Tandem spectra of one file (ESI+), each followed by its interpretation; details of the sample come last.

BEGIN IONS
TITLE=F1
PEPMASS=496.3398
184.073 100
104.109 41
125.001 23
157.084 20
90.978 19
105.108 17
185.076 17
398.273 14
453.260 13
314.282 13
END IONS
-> Composition C24H51NO7P+; not identified further. It comes off at 6.2 min.

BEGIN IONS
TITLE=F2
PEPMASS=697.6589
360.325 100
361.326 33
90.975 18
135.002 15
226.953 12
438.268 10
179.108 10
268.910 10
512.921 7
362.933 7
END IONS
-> Composition C44H86N2NaO2+; not identified further. This scan alone may not settle the call. Confidence 0.95. It comes off at 6.2 min.

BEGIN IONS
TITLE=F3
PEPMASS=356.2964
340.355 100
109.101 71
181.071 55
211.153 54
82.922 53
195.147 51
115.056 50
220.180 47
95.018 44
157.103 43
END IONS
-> Best ion formula, uncertain: C24H38NO+. This scan alone may not settle the call. Much of the strong signal is not assigned to this ion. It comes off at 6.2 min.

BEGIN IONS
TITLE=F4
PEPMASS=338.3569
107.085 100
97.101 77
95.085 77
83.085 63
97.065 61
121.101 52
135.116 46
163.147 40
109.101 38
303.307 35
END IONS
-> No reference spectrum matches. No formula scored well. By mass alone: 135.116 C10H15+, 121.101 C9H13+, 109.101 C8H13+, 107.085 C8H11+, 97.101 C7H13+, 95.085 C7H11+, 83.085 C6H11+. It comes off at 6.3 min.

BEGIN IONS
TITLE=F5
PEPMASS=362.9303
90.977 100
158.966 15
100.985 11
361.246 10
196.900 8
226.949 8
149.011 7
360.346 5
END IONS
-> Likely salt cluster ion: C2H9O10SNa6+. Confidence 0.97. It comes off at 6.3 min.

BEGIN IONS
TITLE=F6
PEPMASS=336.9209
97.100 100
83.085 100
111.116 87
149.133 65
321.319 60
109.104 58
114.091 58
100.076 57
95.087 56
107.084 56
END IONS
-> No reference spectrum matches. No formula scored well. By mass alone: 111.116 C8H15+, 97.100 C7H13+, 83.085 C6H11+. It comes off at 6.4 min.

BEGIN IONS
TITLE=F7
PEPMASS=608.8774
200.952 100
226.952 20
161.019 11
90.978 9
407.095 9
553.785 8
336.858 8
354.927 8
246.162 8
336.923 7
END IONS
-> Likely inorganic or metal-containing ion. Confidence 0.65. It comes off at 6.4 min.

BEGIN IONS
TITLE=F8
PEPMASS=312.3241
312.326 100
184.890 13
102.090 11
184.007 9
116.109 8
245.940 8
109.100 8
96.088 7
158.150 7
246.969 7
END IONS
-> Best ion formula, uncertain: C20H42NO+. This scan alone may not settle the call. It comes off at 6.4 min.

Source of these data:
Mass spectrometer: maXis
Study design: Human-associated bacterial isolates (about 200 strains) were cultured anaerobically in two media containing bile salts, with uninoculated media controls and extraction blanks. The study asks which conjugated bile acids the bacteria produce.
Strain: Fusobacterium nucleatum CTI_01
Run type: medium control
Medium: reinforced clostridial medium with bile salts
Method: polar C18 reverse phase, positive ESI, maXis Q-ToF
Time: 72 h anaerobic incubation
Extract: methanol
Data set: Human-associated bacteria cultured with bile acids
